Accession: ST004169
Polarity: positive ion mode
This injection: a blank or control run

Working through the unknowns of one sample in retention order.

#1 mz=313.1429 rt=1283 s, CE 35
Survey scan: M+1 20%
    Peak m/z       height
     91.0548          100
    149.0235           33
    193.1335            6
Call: [M+H]+ of C19H20O4; probably Benzyl butyl phthalate, CCCCOC(=O)c1ccccc1C(=O)OCc1ccccc1 or a near isomer. (p = 0.86).
Peaks:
  m/z 149.0235 C8H5O3+
  m/z 91.0548 C7H7+
Possible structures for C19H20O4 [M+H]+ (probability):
  Benzyl butyl phthalate, CCCCOC(=O)c1ccccc1C(=O)OCc1ccccc1: 0.86
  other: 0.14

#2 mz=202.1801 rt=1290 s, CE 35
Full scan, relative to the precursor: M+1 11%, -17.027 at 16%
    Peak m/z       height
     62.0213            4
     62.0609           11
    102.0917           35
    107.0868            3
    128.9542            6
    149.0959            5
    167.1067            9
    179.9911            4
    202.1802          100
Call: [M+H]+ of C11H23NO2; probably 4-Hydroxy-1-(2-hydroxyethyl)-2,2,6,6-tetramethylpiperidine, CC1(C)CC(O)CC(C)(C)N1CCO or a near isomer. (p = 0.81).
Peaks:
  m/z 202.1802 C11H24NO2+ precursor
  m/z 107.0868 C8H11+ loss of C3H13NO2
  m/z 102.0917 C5H12NO+
  m/z 62.0609 C2H8NO+
Possible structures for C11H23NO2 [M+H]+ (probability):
  4-Hydroxy-1-(2-hydroxyethyl)-2,2,6,6-tetramethylpiperidine, CC1(C)CC(O)CC(C)(C)N1CCO: 0.28
  other: 0.72

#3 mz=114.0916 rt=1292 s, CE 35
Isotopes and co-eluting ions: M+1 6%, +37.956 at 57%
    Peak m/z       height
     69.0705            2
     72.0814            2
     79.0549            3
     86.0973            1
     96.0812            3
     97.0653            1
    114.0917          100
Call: Likely Caprolactam, OC1=NCCCCC1 (C6H11NO, [M+H]+). (p = 0.71).
Peaks:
  m/z 114.0917 C6H12NO+ precursor
  m/z 97.0653 C6H9O+ loss of NH3
  m/z 96.0812 C6H10N+ loss of H2O
  m/z 86.0973 C5H12N+ loss of CO
  m/z 79.0549 C6H7+ loss of H2O + NH3
  m/z 72.0814 C4H10N+ loss of C2H2O
  m/z 69.0705 C5H9+ loss of CH3NO
Possible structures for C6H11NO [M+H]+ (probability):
  Caprolactam, OC1=NCCCCC1: 0.71
  other: 0.29

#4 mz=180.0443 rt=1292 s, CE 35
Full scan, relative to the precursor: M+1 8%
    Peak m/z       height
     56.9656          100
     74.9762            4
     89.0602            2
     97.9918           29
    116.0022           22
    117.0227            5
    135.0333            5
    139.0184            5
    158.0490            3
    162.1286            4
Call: Likely calcium adduct ion: CaC6H10N3O+. (p = 0.90)

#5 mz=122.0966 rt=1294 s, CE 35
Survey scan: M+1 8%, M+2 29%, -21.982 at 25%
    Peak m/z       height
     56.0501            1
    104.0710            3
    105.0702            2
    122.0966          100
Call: Ion formula probably C8H12N+.

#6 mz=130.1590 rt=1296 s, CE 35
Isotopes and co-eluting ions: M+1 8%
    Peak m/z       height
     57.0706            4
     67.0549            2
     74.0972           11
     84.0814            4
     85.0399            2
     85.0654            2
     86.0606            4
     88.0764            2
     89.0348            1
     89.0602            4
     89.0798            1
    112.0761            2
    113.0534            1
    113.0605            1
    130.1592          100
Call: Composition C8H20N+; not identified further.

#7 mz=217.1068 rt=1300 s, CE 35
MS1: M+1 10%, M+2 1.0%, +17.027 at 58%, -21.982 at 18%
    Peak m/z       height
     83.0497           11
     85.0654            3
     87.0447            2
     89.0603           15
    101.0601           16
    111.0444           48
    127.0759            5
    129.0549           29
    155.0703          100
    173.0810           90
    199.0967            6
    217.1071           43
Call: [M+H]+ of C10H16O5; best candidate, uncertain: Lactone G (AA-DEG), O=C1CCCCC(=O)OCCOCCO1. (p = 0.62).
Peaks:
  m/z 217.1071 C10H17O5+ precursor
  m/z 199.0967 C10H15O4+ loss of H2O
  m/z 173.0810 C8H13O4+ loss of C2H4O
  m/z 155.0703 C8H11O3+ loss of C2H6O2
  m/z 129.0549 C6H9O3+ loss of C4H8O2
  m/z 127.0759 C7H11O2+ loss of C3H6O3
  m/z 111.0444 C6H7O2+
  m/z 101.0601 C5H9O2+
  m/z 89.0603 C4H9O2+
  m/z 83.0497 C5H7O+
Possible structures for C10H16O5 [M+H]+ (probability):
  Lactone G (AA-DEG), O=C1CCCCC(=O)OCCOCCO1: 0.62
  other: 0.38

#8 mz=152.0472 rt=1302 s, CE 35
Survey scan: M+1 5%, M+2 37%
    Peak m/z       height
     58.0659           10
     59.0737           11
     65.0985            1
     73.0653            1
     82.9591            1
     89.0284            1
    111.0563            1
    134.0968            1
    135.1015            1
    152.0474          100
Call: Ion formula probably C5H11ClNO2+. (p = 0.53).
Peaks:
  m/z 152.0474 C5H11ClNO2+ precursor
  m/z 73.0653 C4H9O+ loss of CH2ClNO
  m/z 58.0659 C3H8N+ loss of C2H3ClO2

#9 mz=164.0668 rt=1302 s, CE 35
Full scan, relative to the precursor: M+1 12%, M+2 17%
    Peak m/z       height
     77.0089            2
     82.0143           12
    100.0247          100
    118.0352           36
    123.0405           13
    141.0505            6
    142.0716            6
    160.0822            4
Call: Likely magnesium adduct ion: MgC6H10N3O+. (p = 0.56)

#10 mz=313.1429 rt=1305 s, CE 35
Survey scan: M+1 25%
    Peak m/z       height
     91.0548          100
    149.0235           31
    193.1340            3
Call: [M+H]+ of C19H20O4; probably Benzyl butyl phthalate, CCCCOC(=O)c1ccccc1C(=O)OCc1ccccc1 or a near isomer. (p = 0.86).
Peaks:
  m/z 149.0235 C8H5O3+
  m/z 91.0548 C7H7+
Possible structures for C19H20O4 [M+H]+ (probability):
  Benzyl butyl phthalate, CCCCOC(=O)c1ccccc1C(=O)OCc1ccccc1: 0.86
  other: 0.14

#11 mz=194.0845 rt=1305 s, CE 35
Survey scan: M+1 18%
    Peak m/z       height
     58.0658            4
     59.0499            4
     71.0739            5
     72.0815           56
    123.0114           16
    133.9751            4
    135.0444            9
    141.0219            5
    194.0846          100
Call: Tentatively 3-[2-hydroxypropyl(methyl)amino]propane-1-sulfonic acid, CC(O)CN(C)CCCS(=O)(=O)O or a related isomer (C7H17NO4S, [M+H-H2O]+). (p = 0.50).
Peaks:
  m/z 194.0846 C7H16NO3S+ precursor
  m/z 123.0114 C3H7O3S+ loss of C4H9N
  m/z 72.0815 C4H10N+
  m/z 59.0499 C3H7O+
  m/z 58.0658 C3H8N+
Possible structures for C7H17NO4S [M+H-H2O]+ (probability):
  3-[2-hydroxypropyl(methyl)amino]propane-1-sulfonic acid, CC(O)CN(C)CCCS(=O)(=O)O: 0.43
  C[N+](C)(CCO)CCCS(=O)(=O)[O-]: 0.03
  other: 0.54

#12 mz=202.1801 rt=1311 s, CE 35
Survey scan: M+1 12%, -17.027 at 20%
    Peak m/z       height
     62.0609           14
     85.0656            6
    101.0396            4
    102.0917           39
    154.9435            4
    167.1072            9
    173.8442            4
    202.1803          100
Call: Tentatively 4-Hydroxy-1-(2-hydroxyethyl)-2,2,6,6-tetramethylpiperidine, CC1(C)CC(O)CC(C)(C)N1CCO or a related isomer (C11H23NO2, [M+H]+). Class: Piperidines. (p = 0.51).
Peaks:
  m/z 202.1803 C11H24NO2+ precursor
  m/z 102.0917 C5H12NO+
  m/z 85.0656 C5H9O+
  m/z 62.0609 C2H8NO+
Possible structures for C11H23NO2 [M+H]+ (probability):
  4-Hydroxy-1-(2-hydroxyethyl)-2,2,6,6-tetramethylpiperidine, CC1(C)CC(O)CC(C)(C)N1CCO: 0.38
  1-(2-hydroxyethyl)-2,2,5,6-tetramethylpiperidin-4-ol, CC1C(O)CC(C)(C)N(CCO)C1C: 0.04
  1-(2-hydroxyethyl)-2,2,5,5-tetramethylpiperidin-4-ol, CC1(C)CN(CCO)C(C)(C)CC1O: 0.04
  other: 0.54

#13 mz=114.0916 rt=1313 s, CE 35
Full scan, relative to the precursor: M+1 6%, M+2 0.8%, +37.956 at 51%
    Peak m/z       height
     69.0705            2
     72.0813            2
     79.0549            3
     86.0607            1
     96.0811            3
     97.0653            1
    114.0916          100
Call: Likely Caprolactam, OC1=NCCCCC1 (C6H11NO, [M+H]+). (p = 0.71).
Peaks:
  m/z 114.0916 C6H12NO+ precursor
  m/z 97.0653 C6H9O+ loss of NH3
  m/z 96.0811 C6H10N+ loss of H2O
  m/z 86.0607 C4H8NO+ loss of C2H4
  m/z 79.0549 C6H7+ loss of H2O + NH3
  m/z 72.0813 C4H10N+ loss of C2H2O
  m/z 69.0705 C5H9+ loss of CH3NO
Possible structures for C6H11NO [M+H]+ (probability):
  Caprolactam, OC1=NCCCCC1: 0.71
  other: 0.29

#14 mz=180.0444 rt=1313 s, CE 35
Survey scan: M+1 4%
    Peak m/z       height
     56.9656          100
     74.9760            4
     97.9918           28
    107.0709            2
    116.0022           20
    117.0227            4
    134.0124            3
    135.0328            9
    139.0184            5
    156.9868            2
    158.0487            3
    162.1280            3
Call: Likely calcium adduct ion: CaC6H10N3O+. (p = 0.90)

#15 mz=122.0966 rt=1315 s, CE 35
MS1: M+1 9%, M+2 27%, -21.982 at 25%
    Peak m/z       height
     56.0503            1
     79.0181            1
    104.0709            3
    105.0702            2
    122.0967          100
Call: Ion formula probably C8H12N+.

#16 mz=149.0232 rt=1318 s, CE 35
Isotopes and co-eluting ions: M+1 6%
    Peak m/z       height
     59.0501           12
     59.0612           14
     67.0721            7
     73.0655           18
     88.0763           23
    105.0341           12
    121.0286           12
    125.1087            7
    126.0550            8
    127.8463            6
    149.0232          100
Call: Ion formula probably C8H5O3+. The call may need more than this one scan.

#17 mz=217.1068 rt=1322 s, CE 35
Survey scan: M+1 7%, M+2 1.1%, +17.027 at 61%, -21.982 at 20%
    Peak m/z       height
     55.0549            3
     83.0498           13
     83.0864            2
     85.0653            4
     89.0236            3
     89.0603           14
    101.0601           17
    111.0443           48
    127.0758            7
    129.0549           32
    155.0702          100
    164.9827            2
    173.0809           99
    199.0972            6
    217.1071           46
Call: [M+H]+ of C10H16O5; best candidate, uncertain: Lactone G (AA-DEG), O=C1CCCCC(=O)OCCOCCO1. (p = 0.62).
Peaks:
  m/z 217.1071 C10H17O5+ precursor
  m/z 199.0972 C10H15O4+ loss of H2O
  m/z 173.0809 C8H13O4+ loss of C2H4O
  m/z 155.0702 C8H11O3+ loss of C2H6O2
  m/z 129.0549 C6H9O3+ loss of C4H8O2
  m/z 127.0758 C7H11O2+ loss of C3H6O3
  m/z 111.0443 C6H7O2+
  m/z 101.0601 C5H9O2+
  m/z 89.0603 C4H9O2+
  m/z 85.0653 C5H9O+
  m/z 83.0498 C5H7O+
Possible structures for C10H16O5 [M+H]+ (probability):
  Lactone G (AA-DEG), O=C1CCCCC(=O)OCCOCCO1: 0.62
  other: 0.38

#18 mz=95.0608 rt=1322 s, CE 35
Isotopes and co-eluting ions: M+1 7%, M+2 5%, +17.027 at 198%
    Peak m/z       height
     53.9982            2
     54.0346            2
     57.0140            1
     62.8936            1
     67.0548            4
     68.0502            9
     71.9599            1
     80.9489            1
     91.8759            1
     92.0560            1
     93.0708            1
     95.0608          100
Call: Composition C5H7N2+; not identified further. A better scan would help confirm this. (p = 0.95).
Peaks:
  m/z 95.0608 C5H7N2+ precursor
  m/z 68.0502 C4H6N+ loss of HCN
  m/z 54.0346 C3H4N+ loss of C2H3N
Possible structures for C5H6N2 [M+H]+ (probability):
  2-methylpyrazine, Cc1cnccn1: 0.22
  1-Vinylimidazole, C=Cn1ccnc1: 0.04
  3-Pyridinamine, Nc1cccnc1: 0.04
  other: 0.70

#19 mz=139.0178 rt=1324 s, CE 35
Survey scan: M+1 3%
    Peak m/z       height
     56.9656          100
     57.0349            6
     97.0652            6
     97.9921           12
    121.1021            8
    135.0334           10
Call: Likely calcium adduct ion: CaC4H7N2O+. (p = 0.79)
